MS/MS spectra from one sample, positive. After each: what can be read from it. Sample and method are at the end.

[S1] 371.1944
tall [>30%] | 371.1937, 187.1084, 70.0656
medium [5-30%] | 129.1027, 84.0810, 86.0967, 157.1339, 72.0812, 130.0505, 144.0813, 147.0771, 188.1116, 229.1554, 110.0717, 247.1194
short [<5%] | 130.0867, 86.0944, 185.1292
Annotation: By mass alone: 157.1339 C8H17N2O+, 147.0771 C5H11N2O3+, 144.0813 C10H10N+, 130.0867 C6H12NO2+, 130.0505 C5H8NO3+, 129.1027 C6H13N2O+, 110.0717 C5H8N3+, 86.0967 C5H12N+, 84.0810 C5H10N+, 72.0812 C4H10N+, 70.0656 C4H8N+. Commonly read as 86.0967 (leucine or isoleucine immonium), 84.0810 (lysine or pipecolate immonium), 70.0656 (proline immonium), though other structures fit. Formula: undetermined. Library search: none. Eluted at 1.5 min.

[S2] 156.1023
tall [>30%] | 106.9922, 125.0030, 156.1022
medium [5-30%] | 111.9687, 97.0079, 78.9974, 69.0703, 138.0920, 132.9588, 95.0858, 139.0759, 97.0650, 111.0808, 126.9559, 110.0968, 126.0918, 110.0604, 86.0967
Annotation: Ion C8H14NO2+, likely [M+H]+ of C8H13NO2; structure open. Some main peaks are unassigned, so the spectrum may be mixed. Eluted at 1.5 min.

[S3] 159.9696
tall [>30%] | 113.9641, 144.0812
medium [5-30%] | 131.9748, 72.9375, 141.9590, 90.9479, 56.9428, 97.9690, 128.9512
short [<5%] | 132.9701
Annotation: Reads as inorganic or metal-containing ion. (p = 0.80). Eluted at 1.6 min.

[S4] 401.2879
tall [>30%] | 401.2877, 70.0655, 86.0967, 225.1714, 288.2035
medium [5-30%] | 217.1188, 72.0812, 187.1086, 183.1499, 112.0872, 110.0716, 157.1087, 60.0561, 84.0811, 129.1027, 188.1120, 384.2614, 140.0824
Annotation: Ion C18H37N6O4+, likely [M+H]+ of C18H36N6O4; structure open. Class: Polypeptides. (p = 0.96). Eluted at 1.6 min.
Candidates for C18H36N6O4 [M+H]+, with the chance of each: Arg-Ile-Ile, CCC(C)C(NC(=O)C(NC(=O)C(N)CCCN=C(N)N)C(C)CC)C(=O)O (0.08); Arg-Ile-Leu, CCC(C)C(NC(=O)C(N)CCCN=C(N)N)C(=O)NC(CC(C)C)C(=O)O (0.04); Arg-Leu-Ile, CCC(C)C(NC(=O)C(CC(C)C)NC(=O)C(N)CCCN=C(N)N)C(=O)O (0.04); not listed (0.84)
Assigned peaks: 401.2877 precursor; 384.2614 C18H34N5O4+ loss of NH3; 288.2035 C12H26N5O3+; 225.1714 C11H21N4O+; 217.1188 C9H17N2O4+; 187.1086 C8H15N2O3+; 183.1499 C10H19N2O+; 157.1087 C6H13N4O+; 140.0824 C6H10N3O+; 129.1027 C6H13N2O+; 112.0872 C5H10N3+; 110.0716 C5H8N3+; 86.0967 C5H12N+; 84.0811 C5H10N+; 72.0812 C4H10N+; 70.0655 C4H8N+

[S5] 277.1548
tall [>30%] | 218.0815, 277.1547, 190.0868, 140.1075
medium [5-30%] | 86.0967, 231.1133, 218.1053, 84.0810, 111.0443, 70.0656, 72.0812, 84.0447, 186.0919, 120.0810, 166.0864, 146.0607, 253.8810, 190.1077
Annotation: Best ion formula, uncertain: C15H21N2O3+. (p = 0.75). Eluted at 1.6 min.
Assigned peaks: 277.1547 precursor; 231.1133 C13H15N2O2+ loss of C2H6O; 218.1053 C12H14N2O2+•; 218.0815 C12H12NO3+ loss of C3H9N; 190.0868 C11H12NO2+ loss of C4H9NO; 186.0919 C12H12NO+ loss of C3H9NO2; 166.0864 C9H12NO2+; 146.0607 C9H8NO+; 140.1075 C8H14NO+; 120.0810 C8H10N+; 111.0443 C6H7O2+; 86.0967 C5H12N+; 84.0810 C5H10N+; 84.0447 C4H6NO+; 72.0812 C4H10N+; 70.0656 C4H8N+

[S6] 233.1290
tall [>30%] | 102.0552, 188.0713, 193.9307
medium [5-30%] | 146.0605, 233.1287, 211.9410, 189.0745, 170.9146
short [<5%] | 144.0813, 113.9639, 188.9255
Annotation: [M+H]+ of C13H16N2O2, probably 2-(dimethylamino)-3-(1H-indol-3-yl)propanoic acid, CN(C)C(Cc1c[nH]c2ccccc12)C(=O)O. Class: Indoles and derivatives. (p = 0.71). Eluted at 1.7 min.
Candidates for C13H16N2O2 [M+H]+, with the chance of each: 2-(dimethylamino)-3-(1H-indol-3-yl)propanoic acid, CN(C)C(Cc1c[nH]c2ccccc12)C(=O)O (0.71); not listed (0.29)
Assigned peaks: 233.1287 precursor; 188.0713 C11H10NO2+ loss of C2H7N; 146.0605 C9H8NO+ loss of C4H9NO; 144.0813 C10H10N+ loss of C3H7NO2; 102.0552 C4H8NO2+ (piece *C(C(=O)O)N(C)C)

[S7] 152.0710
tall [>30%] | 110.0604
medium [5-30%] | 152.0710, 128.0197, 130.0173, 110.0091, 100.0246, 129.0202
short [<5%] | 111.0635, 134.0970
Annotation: [M+H]+ of C8H9NO2; probably Acetaminophen, CC(=O)Nc1ccc(O)cc1 or a near isomer. Class: Phenols. (p = 0.87). Eluted at 1.7 min.
Candidates for C8H9NO2 [M+H]+, with the chance of each: Acetaminophen, CC(=O)Nc1ccc(O)cc1 (0.23); not listed (0.77)
Assigned peaks: 152.0710 precursor; 110.0604 C6H8NO+ loss of C2H2O

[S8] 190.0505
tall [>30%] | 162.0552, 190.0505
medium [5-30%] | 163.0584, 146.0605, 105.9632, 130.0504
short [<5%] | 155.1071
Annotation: [M+H]+ of C10H7NO3, probably Kynurenic acid, O=C(O)c1cc(=O)c2ccccc2[nH]1. This scan alone may not settle the call. (p = 0.72). Eluted at 1.7 min.
Candidates for C10H7NO3 [M+H]+, with the chance of each: Kynurenic acid, O=C(O)c1cc(=O)c2ccccc2[nH]1 (0.72); not listed (0.28)
Assigned peaks: 190.0505 precursor; 162.0552 C9H8NO2+ loss of CO; 146.0605 C9H8NO+ loss of CO2

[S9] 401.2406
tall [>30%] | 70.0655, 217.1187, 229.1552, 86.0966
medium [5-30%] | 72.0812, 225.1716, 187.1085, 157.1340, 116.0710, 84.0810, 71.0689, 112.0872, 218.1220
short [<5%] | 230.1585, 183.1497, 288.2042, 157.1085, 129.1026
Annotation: Ion C18H33N4O6+, likely [M+H]+ of C18H32N4O6; structure open. This scan alone may not settle the call. (p = 0.89). Eluted at 1.7 min.
Assigned peaks: 229.1552 C11H21N2O3+; 225.1716 C11H21N4O+; 217.1187 C9H17N2O4+; 187.1085 C8H15N2O3+; 183.1497 C10H19N2O+; 157.1340 C8H17N2O+; 157.1085 C6H13N4O+; 129.1026 C6H13N2O+; 116.0710 C5H10NO2+; 112.0872 C5H10N3+; 86.0966 C5H12N+; 84.0810 C5H10N+; 72.0812 C4H10N+; 70.0655 C4H8N+

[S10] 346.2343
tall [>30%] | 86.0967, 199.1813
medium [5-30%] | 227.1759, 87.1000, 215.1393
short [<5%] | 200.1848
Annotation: [M+H]+ of C16H31N3O5; a weak lead is Leu-Leu-Thr, CC(C)CC(N)C(=O)NC(CC(C)C)C(=O)NC(C(=O)O)C(C)O or something close to it. Class: Polypeptides. (p = 0.51). Eluted at 1.7 min.
Assigned peaks: 227.1759 C12H23N2O2+; 215.1393 C10H19N2O3+; 199.1813 C11H23N2O+; 86.0967 C5H12N+

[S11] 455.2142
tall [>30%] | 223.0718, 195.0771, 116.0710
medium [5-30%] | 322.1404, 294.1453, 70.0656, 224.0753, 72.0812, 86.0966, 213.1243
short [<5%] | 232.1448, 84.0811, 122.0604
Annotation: By mass alone: 116.0710 C5H10NO2+, 86.0966 C5H12N+, 72.0812 C4H10N+, 70.0656 C4H8N+. Tentative formulas, best first: C20H31N4O8+, score 0.43. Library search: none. Eluted at 1.7 min.

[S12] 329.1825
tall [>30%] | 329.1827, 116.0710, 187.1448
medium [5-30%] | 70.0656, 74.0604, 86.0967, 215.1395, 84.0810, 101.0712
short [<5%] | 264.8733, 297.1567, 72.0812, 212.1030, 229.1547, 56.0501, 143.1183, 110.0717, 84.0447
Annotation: Tentative formulas, best first: C14H25N4O5+, score 0.87. If right, neutral C14H24N4O5, [M+H]+. Under C14H25N4O5+: peaks explained: 297.1567 C13H21N4O4+, 229.1547 C11H21N2O3+, 215.1395 C10H19N2O3+, 212.1030 C9H14N3O3+, 187.1448 C9H19N2O2+, 143.1183 C7H15N2O+, 116.0710 C5H10NO2+, 110.0717 C5H8N3+, 101.0712 C4H9N2O+, 86.0967 C5H12N+, 84.0810 C5H10N+, 84.0447 C4H6NO+, 74.0604 C3H8NO+, 72.0812 C4H10N+, 70.0656 C4H8N+, 56.0501 C3H6N+. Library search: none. Eluted at 1.8 min.

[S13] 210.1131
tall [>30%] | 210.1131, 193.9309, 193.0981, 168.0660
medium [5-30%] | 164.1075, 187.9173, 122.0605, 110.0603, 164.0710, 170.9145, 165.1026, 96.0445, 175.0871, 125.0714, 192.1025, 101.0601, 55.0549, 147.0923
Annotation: Best ion formula, uncertain: C11H16NO3+. Eluted at 1.8 min.

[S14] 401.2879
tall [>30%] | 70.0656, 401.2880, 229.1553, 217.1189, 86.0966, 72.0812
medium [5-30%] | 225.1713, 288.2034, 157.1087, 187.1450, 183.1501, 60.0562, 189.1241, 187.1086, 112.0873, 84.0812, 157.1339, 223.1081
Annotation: [M+H]+ of C18H36N6O4; a weak lead is Arg-Ile-Ile, CCC(C)C(NC(=O)C(NC(=O)C(N)CCCN=C(N)N)C(C)CC)C(=O)O or something close to it. Class: Polypeptides. (p = 0.52). Eluted at 1.8 min.
Candidates for C18H36N6O4 [M+H]+, with the chance of each: Arg-Ile-Ile, CCC(C)C(NC(=O)C(NC(=O)C(N)CCCN=C(N)N)C(C)CC)C(=O)O (0.12); Arg-Leu-Ile, CCC(C)C(NC(=O)C(CC(C)C)NC(=O)C(N)CCCN=C(N)N)C(=O)O (0.05); Arg-Leu-Leu, CC(C)CC(NC(=O)C(CC(C)C)NC(=O)C(N)CCCN=C(N)N)C(=O)O (0.04); Arg-Ile-Leu, CCC(C)C(NC(=O)C(N)CCCN=C(N)N)C(=O)NC(CC(C)C)C(=O)O (0.04); not listed (0.75)
Assigned peaks: 401.2880 precursor; 288.2034 C12H26N5O3+; 229.1553 C11H21N2O3+; 225.1713 C11H21N4O+; 217.1189 C9H17N2O4+; 189.1241 C8H17N2O3+; 187.1450 C9H19N2O2+; 187.1086 C8H15N2O3+; 183.1501 C10H19N2O+; 157.1339 C8H17N2O+; 157.1087 C6H13N4O+; 112.0873 C5H10N3+; 86.0966 C5H12N+; 84.0812 C5H10N+; 72.0812 C4H10N+; 70.0656 C4H8N+

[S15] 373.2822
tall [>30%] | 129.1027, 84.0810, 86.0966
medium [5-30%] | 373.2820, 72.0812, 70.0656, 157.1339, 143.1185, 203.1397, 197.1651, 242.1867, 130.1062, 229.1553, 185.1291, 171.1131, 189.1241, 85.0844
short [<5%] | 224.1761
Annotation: [M+H]+ of C18H36N4O4; a weak lead is Lys-Ile-Leu, CCC(C)C(NC(=O)C(N)CCCCN)C(=O)NC(CC(C)C)C(=O)O or something close to it. (p = 0.52). Eluted at 1.8 min.
Assigned peaks: 373.2820 precursor; 242.1867 C12H24N3O2+; 229.1553 C11H21N2O3+; 224.1761 C12H22N3O+; 203.1397 C9H19N2O3+; 197.1651 C11H21N2O+; 189.1241 C8H17N2O3+; 185.1291 C9H17N2O2+; 171.1131 C8H15N2O2+; 157.1339 C8H17N2O+; 143.1185 C7H15N2O+; 129.1027 C6H13N2O+; 86.0966 C5H12N+; 84.0810 C5H10N+; 72.0812 C4H10N+; 70.0656 C4H8N+

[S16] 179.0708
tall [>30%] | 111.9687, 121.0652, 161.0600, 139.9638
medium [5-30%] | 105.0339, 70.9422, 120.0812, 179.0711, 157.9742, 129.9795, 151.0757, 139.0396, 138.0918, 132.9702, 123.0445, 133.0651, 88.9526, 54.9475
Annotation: Neutral losses: H2O to 161.0600, CO to 151.0757. By mass alone: 139.0396 C7H7O3+, 123.0445 C7H7O2+, 121.0652 C8H9O+. Formula: undetermined. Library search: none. Eluted at 1.8 min.

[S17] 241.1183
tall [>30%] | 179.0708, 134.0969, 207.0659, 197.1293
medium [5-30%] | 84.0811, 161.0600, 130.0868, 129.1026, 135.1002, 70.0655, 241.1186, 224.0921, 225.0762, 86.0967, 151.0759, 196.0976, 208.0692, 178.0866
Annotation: Best ion formula, uncertain: C11H17N2O4+. (p = 0.89). Eluted at 1.9 min.
Assigned peaks: 241.1186 precursor; 224.0921 C11H14NO4+ loss of NH3; 197.1293 C10H17N2O2+ loss of CO2; 196.0976 C10H14NO3+ loss of CH3NO; 179.0708 C10H11O3+ loss of CH6N2O; 178.0866 C10H12NO2+ loss of CH5NO2; 161.0600 C10H9O2+ loss of CH8N2O2; 151.0759 C9H11O2+ loss of C2H6N2O2; 134.0969 C9H12N+; 130.0868 C6H12NO2+; 129.1026 C6H13N2O+; 86.0967 C5H12N+; 84.0811 C5H10N+; 70.0655 C4H8N+

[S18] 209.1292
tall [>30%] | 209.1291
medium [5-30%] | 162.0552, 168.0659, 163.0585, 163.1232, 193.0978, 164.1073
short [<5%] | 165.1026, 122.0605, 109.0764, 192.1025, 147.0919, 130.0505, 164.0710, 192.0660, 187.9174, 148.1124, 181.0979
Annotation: Best ion formula, uncertain: C11H17N2O2+. Eluted at 1.9 min.

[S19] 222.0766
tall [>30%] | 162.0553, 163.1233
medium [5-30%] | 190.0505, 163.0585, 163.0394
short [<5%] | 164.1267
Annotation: Ion C11H12NO4+, likely [M+H]+ of C11H11NO4; structure open. (p = 0.76). Eluted at 1.9 min.
Assigned peaks: 190.0505 C10H8NO3+ loss of CH4O; 163.0394 C9H7O3+ loss of C2H5NO; 162.0553 C9H8NO2+ loss of C2H4O2

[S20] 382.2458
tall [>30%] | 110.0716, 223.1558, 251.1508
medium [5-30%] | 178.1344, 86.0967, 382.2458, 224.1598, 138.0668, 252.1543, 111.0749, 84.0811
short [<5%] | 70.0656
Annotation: [M+H]+ of C18H31N5O4; a weak lead is CCC(C)C(NC(=O)C(NC(=O)C(N)Cc1cnc[nH]1)C(C)CC)C(=O)O or something close to it. (p = 0.52). Eluted at 1.9 min.
Candidates for C18H31N5O4 [M+H]+, with the chance of each: CC(C)CC(NC(=O)C(CC(C)C)NC(=O)C(N)Cc1cnc[nH]1)C(=O)O (0.16); CCC(C)C(NC(=O)C(CC(C)C)NC(=O)C(N)Cc1cnc[nH]1)C(=O)O (0.08); CCC(C)C(NC(=O)C(NC(=O)C(N)Cc1cnc[nH]1)C(C)CC)C(=O)O (0.08); CCC(C)C(NC(=O)C(N)Cc1cnc[nH]1)C(=O)NC(CC(C)C)C(=O)O (0.06); not listed (0.62)
Assigned peaks: 382.2458 precursor; 251.1508 C12H19N4O2+; 223.1558 C11H19N4O+; 178.1344 C10H16N3+; 138.0668 C6H8N3O+; 110.0716 C5H8N3+; 86.0967 C5H12N+; 84.0811 C5H10N+; 70.0656 C4H8N+

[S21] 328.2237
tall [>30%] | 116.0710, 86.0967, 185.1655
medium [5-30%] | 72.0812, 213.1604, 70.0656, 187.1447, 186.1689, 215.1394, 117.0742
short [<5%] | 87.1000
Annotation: [M+H]+ of C16H29N3O4; a weak lead is Leu-Val-Pro, CC(C)CC(N)C(=O)NC(C(=O)N1CCCC1C(=O)O)C(C)C or something close to it. Class: Carboxylic acids and derivatives. (p = 0.52). Eluted at 1.9 min.
Candidates for C16H29N3O4 [M+H]+, with the chance of each: Ile-Val-Pro, CCC(C)C(N)C(=O)NC(C(=O)N1CCCC1C(=O)O)C(C)C (0.10); Val-Ile-Pro, CCC(C)C(NC(=O)C(N)C(C)C)C(=O)N1CCCC1C(=O)O (0.08); Leu-Val-Pro, CC(C)CC(N)C(=O)NC(C(=O)N1CCCC1C(=O)O)C(C)C (0.06); Val-Leu-Pro, CC(C)CC(NC(=O)C(N)C(C)C)C(=O)N1CCCC1C(=O)O (0.04); not listed (0.72)
Assigned peaks: 215.1394 C10H19N2O3+; 213.1604 C11H21N2O2+; 187.1447 C9H19N2O2+; 185.1655 C10H21N2O+; 116.0710 C5H10NO2+; 86.0967 C5H12N+; 72.0812 C4H10N+; 70.0656 C4H8N+

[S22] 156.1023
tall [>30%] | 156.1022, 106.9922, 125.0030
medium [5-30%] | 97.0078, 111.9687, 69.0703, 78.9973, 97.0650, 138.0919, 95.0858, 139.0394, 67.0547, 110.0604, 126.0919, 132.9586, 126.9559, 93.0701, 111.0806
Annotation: Ion C8H14NO2+, likely [M+H]+ of C8H13NO2; structure open. Some main peaks are unassigned, so the spectrum may be mixed. Eluted at 2.0 min.

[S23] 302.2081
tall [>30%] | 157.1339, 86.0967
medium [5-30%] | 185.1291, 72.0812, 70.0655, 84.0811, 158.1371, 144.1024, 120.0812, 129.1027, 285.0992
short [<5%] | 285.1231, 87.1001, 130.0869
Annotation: [M+H]+ of C14H27N3O4; a weak lead is Ala-Ile-Val, CCC(C)C(NC(=O)C(C)N)C(=O)NC(C(=O)O)C(C)C or something close to it. (p = 0.55). Eluted at 2.1 min.
Candidates for C14H27N3O4 [M+H]+, with the chance of each: Ala-Ile-Val, CCC(C)C(NC(=O)C(C)N)C(=O)NC(C(=O)O)C(C)C (0.55); Ala-Leu-Val, CC(C)CC(NC(=O)C(C)N)C(=O)NC(C(=O)O)C(C)C (0.06); not listed (0.39)
Assigned peaks: 185.1291 C9H17N2O2+; 157.1339 C8H17N2O+; 144.1024 C7H14NO2+; 130.0869 C6H12NO2+; 129.1027 C6H13N2O+; 120.0812 C8H10N+; 86.0967 C5H12N+; 84.0811 C5H10N+; 72.0812 C4H10N+; 70.0655 C4H8N+

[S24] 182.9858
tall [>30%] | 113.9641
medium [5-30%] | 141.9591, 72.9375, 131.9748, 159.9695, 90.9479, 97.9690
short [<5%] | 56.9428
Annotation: Reads as inorganic or metal-containing ion. (p = 0.80). Eluted at 2.1 min.

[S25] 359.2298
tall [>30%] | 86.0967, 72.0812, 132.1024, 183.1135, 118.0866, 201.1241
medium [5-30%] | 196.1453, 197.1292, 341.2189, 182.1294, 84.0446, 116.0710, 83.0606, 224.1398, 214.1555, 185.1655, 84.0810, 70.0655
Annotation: [M+H]+ of C16H30N4O5; a weak lead is Gln-Val-Leu, CC(C)CC(NC(=O)C(NC(=O)C(N)CCC(N)=O)C(C)C)C(=O)O or something close to it. (p = 0.51). Eluted at 2.1 min.
Candidates for C16H30N4O5 [M+H]+, with the chance of each: Gln-Val-Leu, CC(C)CC(NC(=O)C(NC(=O)C(N)CCC(N)=O)C(C)C)C(=O)O (0.33); Gln-Val-Ile, CCC(C)C(NC(=O)C(NC(=O)C(N)CCC(N)=O)C(C)C)C(=O)O (0.12); not listed (0.55)
Assigned peaks: 341.2189 C16H29N4O4+ loss of H2O; 224.1398 C11H18N3O2+; 214.1555 C10H20N3O2+; 201.1241 C9H17N2O3+; 197.1292 C10H17N2O2+; 196.1453 C10H18N3O+; 185.1655 C10H21N2O+; 183.1135 C9H15N2O2+; 182.1294 C9H16N3O+; 132.1024 C6H14NO2+; 118.0866 C5H12NO2+; 116.0710 C5H10NO2+; 86.0967 C5H12N+; 84.0810 C5H10N+; 84.0446 C4H6NO+; 83.0606 C4H7N2+; 72.0812 C4H10N+; 70.0655 C4H8N+

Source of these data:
Sample origin: Homo sapiens
MS platform: Q Exactive
Preparation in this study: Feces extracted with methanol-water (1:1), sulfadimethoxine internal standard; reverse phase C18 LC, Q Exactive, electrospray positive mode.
Extract: methanol-water (1:1)
Material: feces
Method: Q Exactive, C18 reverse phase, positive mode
Material form: lyophilized
Treatment: omnivore diet
Data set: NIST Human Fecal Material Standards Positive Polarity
